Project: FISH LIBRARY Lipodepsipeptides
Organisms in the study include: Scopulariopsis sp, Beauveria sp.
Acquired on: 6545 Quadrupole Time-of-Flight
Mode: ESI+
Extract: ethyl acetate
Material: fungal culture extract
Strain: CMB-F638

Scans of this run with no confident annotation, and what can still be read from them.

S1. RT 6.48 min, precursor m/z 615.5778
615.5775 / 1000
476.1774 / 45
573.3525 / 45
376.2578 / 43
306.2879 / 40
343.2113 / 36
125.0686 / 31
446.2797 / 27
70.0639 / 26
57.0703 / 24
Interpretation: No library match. No formula scored well. Low-mass fragments fit 70.0639 C4H8N+, 57.0703 C4H9+.

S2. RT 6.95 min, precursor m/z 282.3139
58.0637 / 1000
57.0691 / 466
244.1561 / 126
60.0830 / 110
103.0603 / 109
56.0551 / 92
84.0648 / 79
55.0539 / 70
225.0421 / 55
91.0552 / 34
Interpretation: Ion formula C19H40N+; adduct and structure open. This scan alone may not settle the call.
Assigned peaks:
55.0539: C4H7+
57.0691: C4H9+
58.0637: C3H8N+

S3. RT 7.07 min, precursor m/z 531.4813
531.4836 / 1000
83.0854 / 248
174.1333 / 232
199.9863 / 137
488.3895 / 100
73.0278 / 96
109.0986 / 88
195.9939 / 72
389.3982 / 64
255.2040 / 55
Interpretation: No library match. No formula scored well. Low-mass fragments fit 83.0854 C6H11+, 73.0278 C3H5O2+.

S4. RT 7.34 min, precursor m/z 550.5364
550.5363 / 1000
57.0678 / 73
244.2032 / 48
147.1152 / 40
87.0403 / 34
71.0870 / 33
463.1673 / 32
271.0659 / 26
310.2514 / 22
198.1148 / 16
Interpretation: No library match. Formula candidates: C39H68N+ (score 0.24, explains 52%). Low-mass fragments fit 71.0870 C5H11+, 57.0678 C4H9+.
